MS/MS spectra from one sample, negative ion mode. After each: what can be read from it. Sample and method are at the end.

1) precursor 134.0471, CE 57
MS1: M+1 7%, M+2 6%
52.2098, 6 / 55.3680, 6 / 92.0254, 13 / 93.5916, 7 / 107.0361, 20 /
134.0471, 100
Tentatively Adenine, Nc1nc[nH]c2ncnc1-2 (C5H5N5, [M-H]-). This scan alone may not settle the call. Confidence 0.55. It comes off at 280 s.
Ranked candidates for C5H5N5 [M-H]-: Adenine, Nc1nc[nH]c2ncnc1-2 (0.55); 1H-Pyrazolo[3,4-d]pyrimidin-4-amine, Nc1ncnc2[nH]ncc12 (0.11); other (0.34)
Peak assignments: 92.0254 = C4H2N3- (CH2N2 lost); 107.0361 = C4H3N4- (HCN lost); 134.0471 = C5H4N5- (precursor)

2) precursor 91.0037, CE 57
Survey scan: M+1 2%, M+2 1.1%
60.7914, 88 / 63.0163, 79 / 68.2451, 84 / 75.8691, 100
Tentative composition C2H3O4-. This scan alone may not settle the call. Some main peaks are unassigned, so the spectrum may be mixed. It comes off at 278 s.

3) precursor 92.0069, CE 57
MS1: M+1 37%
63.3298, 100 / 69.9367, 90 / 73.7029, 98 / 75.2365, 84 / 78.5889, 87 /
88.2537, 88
Tentative composition C2H3O4-. What was isolated is the M+1 isotope of that ion. It comes off at 286 s.

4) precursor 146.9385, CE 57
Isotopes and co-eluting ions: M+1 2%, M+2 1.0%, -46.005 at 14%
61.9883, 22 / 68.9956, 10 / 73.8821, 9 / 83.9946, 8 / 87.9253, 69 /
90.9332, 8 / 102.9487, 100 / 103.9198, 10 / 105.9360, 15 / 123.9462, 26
Reads as inorganic or metal-containing ion. Confidence 0.80. It comes off at 286 s.

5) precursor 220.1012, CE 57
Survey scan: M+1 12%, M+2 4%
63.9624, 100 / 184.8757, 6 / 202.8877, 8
Tentative composition C9H18NO3S-. Confidence 0.58. It comes off at 284 s.

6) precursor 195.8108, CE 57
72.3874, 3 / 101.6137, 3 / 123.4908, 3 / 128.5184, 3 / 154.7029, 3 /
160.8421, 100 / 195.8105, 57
Reads as inorganic or metal-containing ion. This scan alone may not settle the call. Confidence 0.78. It comes off at 281 s.

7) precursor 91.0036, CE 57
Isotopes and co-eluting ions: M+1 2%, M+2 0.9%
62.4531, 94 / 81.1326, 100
Tentative composition C2H3O4-. This scan alone may not settle the call. Some main peaks are unassigned, so the spectrum may be mixed. It comes off at 274 s.

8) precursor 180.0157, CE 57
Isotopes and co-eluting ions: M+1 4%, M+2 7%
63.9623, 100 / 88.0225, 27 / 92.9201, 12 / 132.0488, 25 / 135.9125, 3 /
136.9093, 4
Tentative composition C5H10NO2S2-. Confidence 0.58. It comes off at 295 s.
Ranked candidates for C5H11NO2S2 [M-H]-: diethylamino(sulfanylidene)methanesulfinic acid, CCN(CC)C(=S)S(=O)O (0.46); other (0.54)
Peak assignments: 88.0225 = C3H6NS- (C2H4O2S lost); 132.0488 = C5H10NOS- (OS lost)

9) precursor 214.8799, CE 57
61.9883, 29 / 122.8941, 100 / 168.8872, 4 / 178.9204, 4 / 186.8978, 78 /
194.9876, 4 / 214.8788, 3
Reads as inorganic or metal-containing ion. Confidence 0.80. It comes off at 278 s.

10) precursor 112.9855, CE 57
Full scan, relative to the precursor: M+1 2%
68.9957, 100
Tentatively Trifluoroacetic acid, O=C(O)C(F)(F)F (C2HF3O2, [M-H]-). Likely class: Carboxylic acids and derivatives. This scan alone may not settle the call. Confidence 0.54. It comes off at 293 s.
Ranked candidates for C2HF3O2 [M-H]-: Trifluoroacetic acid, O=C(O)C(F)(F)F (0.54); 2,2-difluoro-2-hydroxyacetyl fluoride, O=C(F)C(O)(F)F (0.08); difluoromethyl carbonofluoridate, O=C(F)OC(F)F (0.03); other (0.35)
Peak assignments: 68.9957 = CF3- (CO2 lost)

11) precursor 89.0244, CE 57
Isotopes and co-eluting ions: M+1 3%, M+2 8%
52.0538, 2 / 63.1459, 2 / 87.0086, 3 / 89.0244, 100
Ion formula C3H5O3-; adduct and structure open. This scan alone may not settle the call. It comes off at 270 s.

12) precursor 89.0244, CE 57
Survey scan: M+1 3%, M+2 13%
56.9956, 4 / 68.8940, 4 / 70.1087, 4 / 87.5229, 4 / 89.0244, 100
Ion formula C3H5O3-; adduct and structure open. This scan alone may not settle the call. It comes off at 287 s.

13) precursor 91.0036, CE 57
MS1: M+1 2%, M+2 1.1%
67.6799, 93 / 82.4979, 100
Tentative composition C2H3O4-. This scan alone may not settle the call. Some main peaks are unassigned, so the spectrum may be mixed. It comes off at 282 s.

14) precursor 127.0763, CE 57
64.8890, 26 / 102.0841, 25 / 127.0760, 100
Tentative composition C7H11O2-. This scan alone may not settle the call. The spectrum may be mixed. It comes off at 281 s.

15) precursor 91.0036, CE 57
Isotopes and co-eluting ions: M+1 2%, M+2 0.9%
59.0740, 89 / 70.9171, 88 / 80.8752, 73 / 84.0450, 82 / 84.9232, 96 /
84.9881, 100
Tentative composition C2H3O4-. This scan alone may not settle the call. Some main peaks are unassigned, so the spectrum may be mixed. It comes off at 286 s.

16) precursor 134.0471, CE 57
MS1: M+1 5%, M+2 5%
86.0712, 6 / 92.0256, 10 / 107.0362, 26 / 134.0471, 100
Tentatively Adenine, Nc1nc[nH]c2ncnc1-2 (C5H5N5, [M-H]-). Confidence 0.63. It comes off at 267 s.
Ranked candidates for C5H5N5 [M-H]-: Adenine, Nc1nc[nH]c2ncnc1-2 (0.63); 1H-Pyrazolo[3,4-d]pyrimidin-4-amine, Nc1ncnc2[nH]ncc12 (0.14); other (0.23)
Peak assignments: 92.0256 = C4H2N3- (CH2N2 lost); 107.0362 = C4H3N4- (HCN lost); 134.0471 = C5H4N5- (precursor)

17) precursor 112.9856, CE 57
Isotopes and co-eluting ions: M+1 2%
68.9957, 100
Tentatively Trifluoroacetic acid, O=C(O)C(F)(F)F (C2HF3O2, [M-H]-). Likely class: Carboxylic acids and derivatives. This scan alone may not settle the call. Confidence 0.54. It comes off at 285 s.
Ranked candidates for C2HF3O2 [M-H]-: Trifluoroacetic acid, O=C(O)C(F)(F)F (0.54); 2,2-difluoro-2-hydroxyacetyl fluoride, O=C(F)C(O)(F)F (0.09); difluoromethyl carbonofluoridate, O=C(F)OC(F)F (0.04); other (0.33)
Peak assignments: 68.9957 = CF3- (CO2 lost)

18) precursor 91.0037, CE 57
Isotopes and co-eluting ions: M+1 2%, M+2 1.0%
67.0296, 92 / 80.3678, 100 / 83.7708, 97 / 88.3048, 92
Tentative composition C2H3O4-. This scan alone may not settle the call. Some main peaks are unassigned, so the spectrum may be mixed. It comes off at 269 s.

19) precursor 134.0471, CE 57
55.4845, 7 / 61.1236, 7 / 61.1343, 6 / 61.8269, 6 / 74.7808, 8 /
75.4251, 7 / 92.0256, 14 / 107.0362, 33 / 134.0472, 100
[M-H]- of C5H5N5, probably Adenine, Nc1nc[nH]c2ncnc1-2. Confidence 0.80. It comes off at 294 s.
Ranked candidates for C5H5N5 [M-H]-: Adenine, Nc1nc[nH]c2ncnc1-2 (0.80); 3H-imidazo[4,5-b]pyrazin-5-amine, Nc1cnc2nc[nH]c2n1 (0.04); 2-Aminopurine, Nc1ncc2[nH]cnc2n1 (0.04); other (0.12)
Peak assignments: 92.0256 = C4H2N3- (CH2N2 lost); 107.0362 = C4H3N4- (HCN lost); 134.0472 = C5H4N5- (precursor)

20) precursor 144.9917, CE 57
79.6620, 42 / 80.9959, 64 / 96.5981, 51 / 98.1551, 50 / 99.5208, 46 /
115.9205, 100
Tentative composition C3HF4O2-. Some main peaks are unassigned, so the spectrum may be mixed. The spectrum may be mixed. It comes off at 279 s.

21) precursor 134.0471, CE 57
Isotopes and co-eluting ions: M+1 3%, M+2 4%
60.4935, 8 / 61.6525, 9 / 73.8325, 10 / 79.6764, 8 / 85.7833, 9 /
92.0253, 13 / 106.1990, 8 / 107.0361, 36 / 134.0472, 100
[M-H]- of C5H5N5, probably Adenine, Nc1nc[nH]c2ncnc1-2. It comes off at 287 s.

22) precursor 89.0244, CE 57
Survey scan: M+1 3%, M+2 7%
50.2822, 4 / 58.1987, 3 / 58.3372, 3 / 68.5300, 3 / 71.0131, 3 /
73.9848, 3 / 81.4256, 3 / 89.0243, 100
Ion formula C3H5O3-; adduct and structure open. This scan alone may not settle the call. It comes off at 283 s.

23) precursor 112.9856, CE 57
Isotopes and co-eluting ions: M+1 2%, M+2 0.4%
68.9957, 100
Tentatively Trifluoroacetic acid, O=C(O)C(F)(F)F (C2HF3O2, [M-H]-). This scan alone may not settle the call. Confidence 0.54. It comes off at 289 s.
Ranked candidates for C2HF3O2 [M-H]-: Trifluoroacetic acid, O=C(O)C(F)(F)F (0.54); 2,2-difluoro-2-hydroxyacetyl fluoride, O=C(F)C(O)(F)F (0.09); difluoromethyl carbonofluoridate, O=C(F)OC(F)F (0.04); other (0.33)
Peak assignments: 68.9957 = CF3- (CO2 lost)

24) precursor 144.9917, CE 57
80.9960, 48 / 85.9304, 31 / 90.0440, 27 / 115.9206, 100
Tentative composition C3HF4O2-. Some main peaks are unassigned, so the spectrum may be mixed. The spectrum may be mixed. It comes off at 271 s.

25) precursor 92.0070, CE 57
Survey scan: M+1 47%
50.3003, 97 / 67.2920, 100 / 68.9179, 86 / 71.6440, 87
Tentative composition C2H3O4-. What was isolated is the M+1 isotope of that ion. It comes off at 282 s.

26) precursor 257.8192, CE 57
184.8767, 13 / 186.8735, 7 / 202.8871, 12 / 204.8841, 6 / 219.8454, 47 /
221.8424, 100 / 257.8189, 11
Reads as inorganic or metal-containing ion. Confidence 0.80. It comes off at 276 s.

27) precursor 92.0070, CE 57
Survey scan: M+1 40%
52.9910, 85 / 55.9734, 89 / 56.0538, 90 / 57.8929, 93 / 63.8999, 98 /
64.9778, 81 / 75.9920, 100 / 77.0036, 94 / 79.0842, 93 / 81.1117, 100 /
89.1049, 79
Tentative composition C2H3O4-. What was isolated is the M+1 isotope of that ion. It comes off at 277 s.

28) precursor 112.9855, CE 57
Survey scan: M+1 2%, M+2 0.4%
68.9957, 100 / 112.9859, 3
Tentatively Trifluoroacetic acid, O=C(O)C(F)(F)F (C2HF3O2, [M-H]-). This scan alone may not settle the call. Confidence 0.54. It comes off at 280 s.
Ranked candidates for C2HF3O2 [M-H]-: Trifluoroacetic acid, O=C(O)C(F)(F)F (0.54); 2,2-difluoro-2-hydroxyacetyl fluoride, O=C(F)C(O)(F)F (0.09); difluoromethyl carbonofluoridate, O=C(F)OC(F)F (0.04); other (0.33)
Peak assignments: 68.9957 = CF3- (CO2 lost); 112.9859 = C2F3O2- (precursor)

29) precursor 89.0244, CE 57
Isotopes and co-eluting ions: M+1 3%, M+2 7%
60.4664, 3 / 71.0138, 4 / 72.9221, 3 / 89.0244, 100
Ion formula C3H5O3-; adduct and structure open. This scan alone may not settle the call. It comes off at 274 s.

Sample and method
Instrument: Thermo Q Exactive HF hybrid Orbitrap
Run type: blank
Dataset: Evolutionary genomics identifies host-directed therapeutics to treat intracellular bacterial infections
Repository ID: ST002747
